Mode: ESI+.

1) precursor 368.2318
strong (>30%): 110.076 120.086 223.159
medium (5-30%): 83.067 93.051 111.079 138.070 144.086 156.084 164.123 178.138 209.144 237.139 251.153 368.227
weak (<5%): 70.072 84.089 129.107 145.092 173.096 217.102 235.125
Likely formula C17H29N5O4 ([M+H]+, ion C17H30N5O4+). Much of the strong signal is not assigned to this ion. Eluted at 2.1 min.

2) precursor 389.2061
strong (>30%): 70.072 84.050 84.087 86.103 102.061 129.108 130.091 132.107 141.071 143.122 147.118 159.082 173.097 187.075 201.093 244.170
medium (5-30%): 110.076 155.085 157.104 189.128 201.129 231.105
Likely formula C16H28N4O7 ([M+H]+, ion C16H29N4O7+). A better scan would help confirm this. (p = 0.87). Eluted at 2.6 min.
Peak formulas, by exact mass: 231.105: C14H15O3+ loss of C2H14N4O4; 201.129: C14H17O+ loss of C2H12N4O6; 201.093: C13H13O2+ loss of C3H16N4O5; 189.128: C13H17O+; 173.097: C12H13O+; 159.082: C11H11O+; 155.085: C12H11+; 147.118: C11H15+; 141.071: C11H9+
Candidates for C16H28N4O7 [M+H]+, with the chance of each: Gln-Glu-Ile, CCC(C)C(NC(=O)C(CCC(=O)O)NC(=O)C(N)CCC(N)=O)C(=O)O 0.05; Gln-Glu-Leu, CC(C)CC(NC(=O)C(CCC(=O)O)NC(=O)C(N)CCC(N)=O)C(=O)O 0.04; Glu-Gln-Leu, CC(C)CC(NC(=O)C(CCC(N)=O)NC(=O)C(N)CCC(=O)O)C(=O)O 0.03; none of these 0.88

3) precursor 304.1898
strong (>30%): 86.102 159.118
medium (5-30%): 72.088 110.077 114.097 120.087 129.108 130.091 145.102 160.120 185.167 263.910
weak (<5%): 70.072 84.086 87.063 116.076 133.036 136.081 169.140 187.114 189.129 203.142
Best ion formula, uncertain: C13H26N3O5+. The call may need more than this one scan. (p = 0.58). Eluted at 2.1 min.
Peak formulas, by exact mass: 185.167: C10H21N2O+ loss of C3H5NO4; 159.118: C12H15+ loss of CH11N3O5; 145.102: C11H13+ loss of C2H13N3O5
Candidates for C13H25N3O5 [M+H]+, with the chance of each: Thr-Ala-Leu, CC(C)CC(NC(=O)C(C)NC(=O)C(N)C(C)O)C(=O)O 0.06; Thr-Ala-Ile, CCC(C)C(NC(=O)C(C)NC(=O)C(N)C(C)O)C(=O)O 0.05; none of these 0.89

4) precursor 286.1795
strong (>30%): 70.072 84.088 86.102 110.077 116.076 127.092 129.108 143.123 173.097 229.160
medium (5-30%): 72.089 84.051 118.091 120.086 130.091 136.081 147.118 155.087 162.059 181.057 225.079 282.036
Best ion formula, uncertain: C13H24N3O4+. A better scan would help confirm this. Much of the strong signal is not assigned to this ion. Eluted at 2.6 min.

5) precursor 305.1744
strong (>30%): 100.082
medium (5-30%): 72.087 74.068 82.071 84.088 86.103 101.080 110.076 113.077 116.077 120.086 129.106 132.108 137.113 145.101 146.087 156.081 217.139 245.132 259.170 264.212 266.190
Best ion formula, uncertain: C13H25N2O6+. A better scan would help confirm this. Much of the strong signal is not assigned to this ion. Eluted at 2.4 min.

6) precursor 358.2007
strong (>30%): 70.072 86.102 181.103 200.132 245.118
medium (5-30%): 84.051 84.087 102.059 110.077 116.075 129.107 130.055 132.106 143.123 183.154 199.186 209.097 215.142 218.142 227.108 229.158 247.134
Best ion formula, uncertain: C16H28N3O6+. A better scan would help confirm this. Much of the strong signal is not assigned to this ion. Eluted at 2.6 min.

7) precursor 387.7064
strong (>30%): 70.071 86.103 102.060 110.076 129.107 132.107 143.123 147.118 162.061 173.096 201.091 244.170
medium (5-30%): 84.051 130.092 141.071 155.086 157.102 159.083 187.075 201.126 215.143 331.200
By mass alone: 157.102 C12H13+, 155.086 C12H11+, 147.118 C11H15+, 141.071 C11H9+. Eluted at 2.6 min.

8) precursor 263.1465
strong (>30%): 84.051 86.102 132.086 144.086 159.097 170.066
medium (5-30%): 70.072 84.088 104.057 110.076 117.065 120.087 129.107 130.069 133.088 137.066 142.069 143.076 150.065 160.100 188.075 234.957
No confident match or formula. Eluted at 2.4 min.

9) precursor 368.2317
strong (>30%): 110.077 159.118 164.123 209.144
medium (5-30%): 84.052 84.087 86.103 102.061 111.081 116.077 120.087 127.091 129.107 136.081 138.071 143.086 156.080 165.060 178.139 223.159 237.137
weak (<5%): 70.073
Composition C17H30N5O4+; not identified further. Much of the strong signal is not assigned to this ion. Eluted at 2.6 min.

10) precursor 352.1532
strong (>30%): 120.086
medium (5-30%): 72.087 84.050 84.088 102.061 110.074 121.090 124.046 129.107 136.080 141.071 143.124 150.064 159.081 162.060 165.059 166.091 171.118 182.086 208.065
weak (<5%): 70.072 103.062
Likely formula C16H21N3O6 ([M+H]+, ion C16H22N3O6+). Eluted at 2.6 min.

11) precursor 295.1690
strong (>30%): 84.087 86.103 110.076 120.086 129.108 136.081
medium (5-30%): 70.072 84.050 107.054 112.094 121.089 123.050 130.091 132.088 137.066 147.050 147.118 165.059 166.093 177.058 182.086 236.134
Best ion formula, uncertain: C15H23N2O4+. A better scan would help confirm this. Much of the strong signal is not assigned to this ion. Eluted at 2.4 min.

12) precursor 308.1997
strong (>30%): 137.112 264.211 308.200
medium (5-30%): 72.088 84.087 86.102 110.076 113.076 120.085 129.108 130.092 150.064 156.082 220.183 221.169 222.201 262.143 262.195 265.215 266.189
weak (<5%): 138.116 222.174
Best ion formula, uncertain: C16H26N3O3+. A better scan would help confirm this. Eluted at 2.5 min.

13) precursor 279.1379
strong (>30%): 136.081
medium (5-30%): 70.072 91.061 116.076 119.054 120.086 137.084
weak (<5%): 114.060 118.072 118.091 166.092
Best ion formula, uncertain: C14H19N2O4+. A better scan would help confirm this. Much of the strong signal is not assigned to this ion. Eluted at 1.9 min.

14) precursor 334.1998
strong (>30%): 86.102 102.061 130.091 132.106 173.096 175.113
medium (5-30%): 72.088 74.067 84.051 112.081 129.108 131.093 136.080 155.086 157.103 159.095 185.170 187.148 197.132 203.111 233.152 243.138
Mass differences fit C3H9NO2 to 243.138. By mass alone: 157.103 C12H13+. Eluted at 2.4 min.

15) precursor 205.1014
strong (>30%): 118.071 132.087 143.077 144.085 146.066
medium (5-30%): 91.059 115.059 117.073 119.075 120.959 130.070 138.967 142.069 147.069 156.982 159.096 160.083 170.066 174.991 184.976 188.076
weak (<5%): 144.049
Tentative formulas, best first: C8H17N2O2S+ (score 0.73, explains 68%). The first would be C8H16N2O2S as [M+H]+. Assuming C8H17N2O2S+: assigned ions: 188.076 C8H14NO2S+, 159.096 C7H15N2S+, 146.066 C6H12NOS+, 144.085 C7H14NS+, 144.049 C6H10NOS+, 142.069 C7H12NS+, 130.070 C6H12NS+, 118.071 C5H12NS+, 117.073 C6H13S+, 115.059 C6H11S+, 91.059 C4H11S+. Mass differences fit NH3 to 188.076, CH2O2 to 159.096, C2H5NO2 to 130.070. Eluted at 2.2 min.

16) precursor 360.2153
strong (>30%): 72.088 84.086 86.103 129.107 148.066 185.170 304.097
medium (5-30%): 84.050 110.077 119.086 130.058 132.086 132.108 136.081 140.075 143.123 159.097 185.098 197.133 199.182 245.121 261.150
Best ion formula, uncertain: C16H30N3O6+. A better scan would help confirm this. Much of the strong signal is not assigned to this ion. Eluted at 2.3 min.

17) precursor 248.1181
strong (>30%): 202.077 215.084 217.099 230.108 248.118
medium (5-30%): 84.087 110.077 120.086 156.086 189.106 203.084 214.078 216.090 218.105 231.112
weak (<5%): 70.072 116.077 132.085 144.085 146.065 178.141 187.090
Mass differences fit H2O to 230.108, C2H6O to 202.077. Eluted at 2.6 min.

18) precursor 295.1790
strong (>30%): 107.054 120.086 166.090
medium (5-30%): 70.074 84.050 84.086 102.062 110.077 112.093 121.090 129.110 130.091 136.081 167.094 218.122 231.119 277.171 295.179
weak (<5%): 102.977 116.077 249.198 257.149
Tentative formulas, best first: C11H27N4O3S+ (score 0.13, explains 53%). Mass differences fit H2O to 277.171. Eluted at 2.0 min.

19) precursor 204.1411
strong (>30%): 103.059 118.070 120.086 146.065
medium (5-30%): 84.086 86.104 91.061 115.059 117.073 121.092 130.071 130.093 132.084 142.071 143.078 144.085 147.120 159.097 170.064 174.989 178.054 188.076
Tentative formulas, best first: C10H22NOS+ (score 0.27, explains 61%). Eluted at 2.5 min.

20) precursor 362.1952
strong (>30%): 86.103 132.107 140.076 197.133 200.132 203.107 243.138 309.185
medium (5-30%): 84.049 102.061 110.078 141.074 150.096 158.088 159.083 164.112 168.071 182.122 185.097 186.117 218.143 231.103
Likely formula C15H27N3O7 ([M+H]+, ion C15H28N3O7+). Eluted at 2.5 min.

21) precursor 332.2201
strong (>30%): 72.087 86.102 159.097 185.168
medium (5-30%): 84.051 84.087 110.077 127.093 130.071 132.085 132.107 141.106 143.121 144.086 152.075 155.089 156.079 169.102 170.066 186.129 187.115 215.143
Composition C15H30N3O5+; not identified further. A better scan would help confirm this. Much of the strong signal is not assigned to this ion. Eluted at 2.2 min.

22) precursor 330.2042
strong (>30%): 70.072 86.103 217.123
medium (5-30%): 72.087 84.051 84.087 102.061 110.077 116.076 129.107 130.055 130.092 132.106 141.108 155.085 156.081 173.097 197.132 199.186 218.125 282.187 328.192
Likely formula C15H27N3O5 ([M+H]+, ion C15H28N3O5+). Much of the strong signal is not assigned to this ion. Eluted at 2.5 min.

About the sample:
Organism: Mus musculus
Instrument: impact
Time: day 17 post-infection
Method: LC-MS C18 positive ESI, maXis Impact
Latitude and longitude as deposited: 32.84 N, 117.26 W
Extract: 50% methanol
Health: Chagas disease (infected)
Infection phase: post
Material: feces
Treatment: Trypanosoma cruzi infection (CL+Luc)
